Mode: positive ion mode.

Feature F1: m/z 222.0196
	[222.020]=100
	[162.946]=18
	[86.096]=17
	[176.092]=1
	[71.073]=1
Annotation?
Tentatively choline sulfate, C[N+](C)(C)CCOS(=O)(=O)[O-] (C5H13NO4S, [M+K]+). This scan alone may not settle the call. Observed at 17 s.
Candidates for C5H13NO4S [M+K]+, with the chance of each: choline sulfate, C[N+](C)(C)CCOS(=O)(=O)[O-] (0.70); none of these (0.30)
Assigned peaks: 86.096 = C5H12N+; 162.946 = C2H4KO4S+; 222.020 = C5H13KNO4S+ (precursor)

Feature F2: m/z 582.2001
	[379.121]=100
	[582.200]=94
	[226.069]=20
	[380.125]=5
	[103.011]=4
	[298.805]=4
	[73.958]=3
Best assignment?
Tentatively COC1OC(CO)C(O)C(OC2OC(CO)C(O)C(O)C2OC2OC(CO)C(O)C(O)C2NC(C)=O)C1O or a related isomer (C21H37NO16, [M+Na]+). Likely class: Organooxygen compounds. Observed at 17 s.
Assigned peaks: 226.069 = C8H13NNaO5+; 379.121 = C13H24NaO11+; 582.200 = C21H37NNaO16+ (precursor)

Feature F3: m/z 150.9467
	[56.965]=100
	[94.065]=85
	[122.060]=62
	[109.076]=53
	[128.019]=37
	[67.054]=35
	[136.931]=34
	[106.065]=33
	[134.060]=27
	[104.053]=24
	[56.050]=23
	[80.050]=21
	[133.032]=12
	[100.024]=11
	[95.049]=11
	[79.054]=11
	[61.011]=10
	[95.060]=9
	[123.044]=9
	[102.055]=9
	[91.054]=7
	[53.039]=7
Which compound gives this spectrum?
No confident formula. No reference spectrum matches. Observed at 20 s.

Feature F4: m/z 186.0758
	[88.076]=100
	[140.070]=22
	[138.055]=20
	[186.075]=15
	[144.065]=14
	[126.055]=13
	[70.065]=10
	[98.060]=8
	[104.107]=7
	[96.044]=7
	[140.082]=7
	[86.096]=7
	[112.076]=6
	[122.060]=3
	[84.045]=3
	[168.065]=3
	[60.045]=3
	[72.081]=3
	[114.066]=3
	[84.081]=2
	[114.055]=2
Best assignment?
Ion formula C8H12NO4+; adduct and structure open. This scan alone may not settle the call. Observed at 24 s.
Assigned peaks: 70.065 = C4H8N+; 86.096 = C5H12N+; 88.076 = C4H10NO+; 96.044 = C5H6NO+; 98.060 = C5H8NO+; 112.076 = C6H10NO+; 126.055 = C6H8NO2+; 138.055 = C7H8NO2+; 140.070 = C7H10NO2+; 144.065 = C6H10NO3+; 186.075 = C8H12NO4+ (precursor)

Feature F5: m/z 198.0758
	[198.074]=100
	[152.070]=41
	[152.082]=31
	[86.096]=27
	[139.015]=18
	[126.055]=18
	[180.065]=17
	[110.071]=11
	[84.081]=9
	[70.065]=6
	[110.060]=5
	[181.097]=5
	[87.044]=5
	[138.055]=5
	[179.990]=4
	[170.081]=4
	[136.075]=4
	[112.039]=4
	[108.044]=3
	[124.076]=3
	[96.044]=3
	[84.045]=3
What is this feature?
Precursor loses H2O to 180.065, CH2O2 to 152.070, C2H4O2 to 138.055. Fragments with one fitting formula: 170.081 C8H12NO3+, 152.082 C7H10N3O+, 152.070 C8H10NO2+, 138.055 C7H8NO2+, 136.075 C8H10NO+, 126.055 C6H8NO2+, 124.076 C7H10NO+, 112.039 C5H6NO2+, 110.060 C6H8NO+, 108.044 C6H6NO+, 96.044 C5H6NO+, 87.044 C4H7O2+, 84.081 C5H10N+, 84.045 C4H6NO+, 70.065 C4H8N+. No confident formula. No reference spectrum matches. Observed at 24 s.

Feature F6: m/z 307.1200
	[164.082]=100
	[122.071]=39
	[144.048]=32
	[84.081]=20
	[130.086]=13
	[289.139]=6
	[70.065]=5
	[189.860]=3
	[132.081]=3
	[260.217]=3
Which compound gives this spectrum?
Fragments with one fitting formula: 122.071 C6H8N3+, 84.081 C5H10N+. No confident formula. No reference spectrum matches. Observed at 25 s.

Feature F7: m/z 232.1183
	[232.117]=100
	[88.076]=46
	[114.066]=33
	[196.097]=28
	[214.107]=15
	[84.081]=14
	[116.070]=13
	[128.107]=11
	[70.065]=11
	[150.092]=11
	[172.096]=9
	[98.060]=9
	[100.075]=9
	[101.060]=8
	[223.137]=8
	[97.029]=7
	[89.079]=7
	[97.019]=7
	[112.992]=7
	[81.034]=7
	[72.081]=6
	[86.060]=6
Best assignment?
Ion formula C10H18NO5+; adduct and structure open. This scan alone may not settle the call. Observed at 26 s.
Assigned peaks: 70.065 = C4H8N+; 72.081 = C4H10N+; 81.034 = C5H5O+; 84.081 = C5H10N+; 86.060 = C4H8NO+; 88.076 = C4H10NO+; 97.029 = C5H5O2+; 98.060 = C5H8NO+; 100.075 = C5H10NO+; 101.060 = C5H9O2+; 116.070 = C5H10NO2+; 128.107 = C7H14NO+; 150.092 = C9H12NO+; 172.096 = C8H14NO3+; 196.097 = C10H14NO3+; 214.107 = C10H16NO4+; 232.117 = C10H18NO5+ (precursor)

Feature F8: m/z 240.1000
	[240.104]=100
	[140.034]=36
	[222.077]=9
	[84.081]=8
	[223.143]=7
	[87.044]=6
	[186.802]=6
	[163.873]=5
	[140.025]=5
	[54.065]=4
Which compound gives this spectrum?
Fragments with one fitting formula: 87.044 C4H7O2+, 84.081 C5H10N+. No confident formula. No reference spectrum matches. Observed at 31 s.

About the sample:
Sample origin: Mus musculus
Mass spectrometer: Q Exactive
Strain: C57BL/6N
Treatment: vehicle (borate-buffered saline)
Method: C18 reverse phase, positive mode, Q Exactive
Setting: chronic disruption of rhythms
Latitude and longitude as deposited: 40.10 N, 107.25 W
Material: feces
Time: day -1
Social defeat: SHC
Project: ONR Primary - Stool
MassIVE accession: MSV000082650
